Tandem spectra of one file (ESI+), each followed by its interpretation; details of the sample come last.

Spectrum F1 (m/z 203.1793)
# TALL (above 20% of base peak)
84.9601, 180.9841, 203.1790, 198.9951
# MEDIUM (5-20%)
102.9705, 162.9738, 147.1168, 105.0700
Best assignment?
The ion is C15H23+. A better scan would help confirm this. Some main peaks are unassigned, so the spectrum may be mixed.

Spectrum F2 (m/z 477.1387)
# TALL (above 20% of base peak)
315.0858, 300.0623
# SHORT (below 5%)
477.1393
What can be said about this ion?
[M+H]+ of C23H24O11; probably cirsimarin, COc1cc2oc(-c3ccc(OC4OC(CO)C(O)C(O)C4O)cc3)cc(=O)c2c(O)c1OC or a near isomer. (p = 0.79).
Annotated peaks: 300.0623: C16H12O6+•; 315.0858: C17H15O6+; 477.1393: C23H25O11+ precursor

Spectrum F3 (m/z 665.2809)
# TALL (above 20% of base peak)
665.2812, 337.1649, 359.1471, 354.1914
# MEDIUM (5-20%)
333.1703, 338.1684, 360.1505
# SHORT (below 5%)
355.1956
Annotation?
Best ion formula, uncertain: C33H45O14+. This ion alone may not settle the call. (p = 0.78).
Annotated peaks: 333.1703: C19H25O5+; 337.1649: C18H25O6+; 665.2812: C33H45O14+ precursor

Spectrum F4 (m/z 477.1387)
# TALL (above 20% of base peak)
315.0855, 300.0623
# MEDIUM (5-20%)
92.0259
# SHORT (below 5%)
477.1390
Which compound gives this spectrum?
[M+H]+ of C23H24O11; probably cirsimarin, COc1cc2oc(-c3ccc(OC4OC(CO)C(O)C(O)C4O)cc3)cc(=O)c2c(O)c1OC or a near isomer. Likely class: Flavonoids. (p = 0.79).
Annotated peaks: 300.0623: C16H12O6+•; 315.0855: C17H15O6+; 477.1390: C23H25O11+ precursor

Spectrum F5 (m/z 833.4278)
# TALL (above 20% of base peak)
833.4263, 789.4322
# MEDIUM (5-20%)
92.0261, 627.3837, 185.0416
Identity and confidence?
Best ion formula, uncertain: C42H66NaO15+.

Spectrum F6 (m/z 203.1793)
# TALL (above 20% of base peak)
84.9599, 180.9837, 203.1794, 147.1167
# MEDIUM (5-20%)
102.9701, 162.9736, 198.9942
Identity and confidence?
The ion is C15H23+. A better scan would help confirm this. Some main peaks are unassigned, so the spectrum may be mixed.

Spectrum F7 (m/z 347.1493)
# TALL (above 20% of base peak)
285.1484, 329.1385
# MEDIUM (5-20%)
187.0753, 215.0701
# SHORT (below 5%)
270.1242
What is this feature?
Ion C19H23O6+, likely [M+H]+ of C19H22O6; structure open. (p = 0.78).
Chance of each structure for C19H22O6 [M+H]+: CCCC1CC2=C(C(=O)c3c(OC)cc(OC)cc3C2=O)C(C)(O)O1 (0.07); COc1cc(O)c2c(c1)C=CCCC(=O)C(=O)CCCC(C)OC2=O (0.05); something else (0.88)
Annotated peaks: 187.0753: C12H11O2+; 215.0701: C13H11O3+; 285.1484: C18H21O3+ (CH2O3 lost); 329.1385: C19H21O5+ (H2O lost)

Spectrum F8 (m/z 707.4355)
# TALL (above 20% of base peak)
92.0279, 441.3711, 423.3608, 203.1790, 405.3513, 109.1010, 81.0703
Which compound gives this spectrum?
The ion is C39H63O11+. (p = 0.93).
Annotated peaks: 81.0703: C6H9+; 109.1010: C8H13+; 203.1790: C15H23+; 405.3513: C30H45+; 423.3608: C30H47O+

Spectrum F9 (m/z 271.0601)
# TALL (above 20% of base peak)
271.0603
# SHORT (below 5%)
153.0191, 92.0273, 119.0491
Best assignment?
The ion is C15H11O5+. A better scan would help confirm this. (p = 0.98).
Annotated peaks: 119.0491: C8H7O+; 153.0191: C7H5O4+; 271.0603: C15H11O5+ precursor

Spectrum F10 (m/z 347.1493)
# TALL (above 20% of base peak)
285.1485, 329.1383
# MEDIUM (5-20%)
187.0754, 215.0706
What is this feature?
Ion C19H23O6+, likely [M+H]+ of C19H22O6; structure open. (p = 0.78).
Chance of each structure for C19H22O6 [M+H]+: CCCC1CC2=C(C(=O)c3c(OC)cc(OC)cc3C2=O)C(C)(O)O1 (0.07); COc1cc(O)c2c(c1)C=CCCC(=O)C(=O)CCCC(C)OC2=O (0.05); something else (0.88)
Annotated peaks: 187.0754: C12H11O2+; 215.0706: C13H11O3+; 285.1485: C18H21O3+ (CH2O3 lost); 329.1383: C19H21O5+ (H2O lost)

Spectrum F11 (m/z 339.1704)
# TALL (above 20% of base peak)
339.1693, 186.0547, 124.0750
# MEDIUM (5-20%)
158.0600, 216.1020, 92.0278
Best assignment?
Ion C20H23N2O3+, likely [M+H]+ of C20H22N2O3; structure open. (p = 0.85).
Annotated peaks: 124.0750: C7H10NO+; 158.0600: C10H8NO+; 186.0547: C11H8NO2+; 216.1020: C13H14NO2+; 339.1693: C20H23N2O3+ precursor

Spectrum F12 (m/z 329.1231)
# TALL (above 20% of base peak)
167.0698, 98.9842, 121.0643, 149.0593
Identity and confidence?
The ion is C15H21O8+. (p = 1.00).
Chance of each structure: aucubin, OCC1=CC(O)C2C=COC(OC3OC(CO)C(O)C(O)C3O)C12 as [M+H-H2O]+ (0.30); 2-Acetyl-5-hydroxy-3-methylphenyl beta-D-glucopyranoside, CC(=O)c1c(C)cc(O)cc1OC1OC(CO)C(O)C(O)C1O as [M+H]+ (0.04); something else (0.66)
Annotated peaks: 121.0643: C8H9O+; 149.0593: C9H9O2+; 167.0698: C9H11O3+

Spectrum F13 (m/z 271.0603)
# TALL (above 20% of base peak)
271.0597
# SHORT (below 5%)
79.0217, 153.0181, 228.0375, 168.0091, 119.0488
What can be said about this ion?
Best ion formula, uncertain: C15H11O5+.

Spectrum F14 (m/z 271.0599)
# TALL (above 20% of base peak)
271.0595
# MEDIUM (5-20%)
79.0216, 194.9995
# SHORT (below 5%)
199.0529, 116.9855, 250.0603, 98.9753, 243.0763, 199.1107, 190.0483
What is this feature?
The ion is C15H11O5+. A better scan would help confirm this.

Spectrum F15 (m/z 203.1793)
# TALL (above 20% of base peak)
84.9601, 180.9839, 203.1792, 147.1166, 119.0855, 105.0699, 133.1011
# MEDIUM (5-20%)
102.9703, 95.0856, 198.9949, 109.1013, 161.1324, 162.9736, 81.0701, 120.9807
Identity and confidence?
The ion is C15H23+. Some main peaks are unassigned, so the spectrum may be mixed.

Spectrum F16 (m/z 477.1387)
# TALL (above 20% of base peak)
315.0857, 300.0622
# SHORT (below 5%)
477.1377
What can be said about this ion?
[M+H]+ of C23H24O11; probably cirsimarin, COc1cc2oc(-c3ccc(OC4OC(CO)C(O)C(O)C4O)cc3)cc(=O)c2c(O)c1OC or a near isomer. (p = 0.79).
Annotated peaks: 300.0622: C16H12O6+•; 315.0857: C17H15O6+; 477.1377: C23H25O11+ precursor

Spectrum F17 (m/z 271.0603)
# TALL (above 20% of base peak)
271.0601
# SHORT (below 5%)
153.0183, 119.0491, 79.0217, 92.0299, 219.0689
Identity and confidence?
The ion is C15H11O5+. Likely class: Flavonoids. A better scan would help confirm this. (p = 0.98).
Annotated peaks: 119.0491: C8H7O+; 153.0183: C7H5O4+; 271.0601: C15H11O5+ precursor

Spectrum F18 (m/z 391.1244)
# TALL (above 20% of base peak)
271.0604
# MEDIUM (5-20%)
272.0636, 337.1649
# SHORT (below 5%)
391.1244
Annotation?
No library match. Candidate ion formulas, none certain: C17H19N4O7+, score 0.22.

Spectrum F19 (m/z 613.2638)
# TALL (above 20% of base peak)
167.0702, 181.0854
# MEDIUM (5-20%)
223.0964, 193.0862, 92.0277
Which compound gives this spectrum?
Best ion formula, uncertain: C33H41O11+. (p = 0.74).
Annotated peaks: 167.0702: C9H11O3+; 181.0854: C10H13O3+; 193.0862: C11H13O3+; 223.0964: C12H15O4+

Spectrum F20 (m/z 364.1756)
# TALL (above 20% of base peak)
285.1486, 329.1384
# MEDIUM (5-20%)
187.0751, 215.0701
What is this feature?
Ion C19H26NO6+, likely [M+NH4]+ of C19H22O6; structure open. (p = 0.86).
Annotated peaks: 187.0751: C12H11O2+; 215.0701: C13H11O3+; 285.1486: C18H21O3+ (CH5NO3 lost); 329.1384: C19H21O5+ (H2O + NH3 lost)

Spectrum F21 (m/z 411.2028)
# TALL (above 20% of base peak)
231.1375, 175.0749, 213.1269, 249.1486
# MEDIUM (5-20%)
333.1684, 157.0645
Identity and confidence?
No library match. Candidate ion formulas, none certain: C22H27N4O4+, score 0.52. Top candidate: [M+H]+ of C22H26N4O4. Under C22H27N4O4+: main product ions: 249.1486 C15H21O3+, 231.1375 C15H19O2+, 213.1269 C15H17O+, 175.0749 C11H11O2+, 157.0645 C11H9O+.

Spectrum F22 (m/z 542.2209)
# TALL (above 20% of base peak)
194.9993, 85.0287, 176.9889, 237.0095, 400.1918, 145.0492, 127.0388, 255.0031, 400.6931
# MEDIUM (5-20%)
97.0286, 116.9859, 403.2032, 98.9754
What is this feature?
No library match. Formula: undetermined. Small ions: 127.0388 C6H7O3+, 97.0286 C5H5O2+, 85.0287 C4H5O2+.

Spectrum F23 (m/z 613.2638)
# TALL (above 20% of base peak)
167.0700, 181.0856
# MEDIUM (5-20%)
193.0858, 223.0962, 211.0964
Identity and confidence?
Best ion formula, uncertain: C33H41O11+. (p = 0.74).
Annotated peaks: 167.0700: C9H11O3+; 181.0856: C10H13O3+; 193.0858: C11H13O3+; 211.0964: C11H15O4+; 223.0962: C12H15O4+

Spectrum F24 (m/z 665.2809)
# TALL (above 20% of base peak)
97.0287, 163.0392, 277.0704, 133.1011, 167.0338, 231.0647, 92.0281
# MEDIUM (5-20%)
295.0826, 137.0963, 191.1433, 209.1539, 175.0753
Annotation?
Best ion formula, uncertain: C33H45O14+. This ion alone may not settle the call. (p = 0.78).
Annotated peaks: 97.0287: C5H5O2+; 133.1011: C10H13+; 137.0963: C9H13O+; 163.0392: C9H7O3+; 167.0338: C8H7O4+; 175.0753: C11H11O2+; 191.1433: C13H19O+; 209.1539: C13H21O2+; 231.0647: C13H11O4+; 277.0704: C14H13O6+

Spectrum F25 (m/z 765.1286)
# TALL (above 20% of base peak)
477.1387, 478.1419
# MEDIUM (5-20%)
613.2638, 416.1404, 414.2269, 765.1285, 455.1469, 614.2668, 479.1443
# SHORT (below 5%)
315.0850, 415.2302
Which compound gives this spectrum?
The ion is C36H29O19+. A better scan would help confirm this.
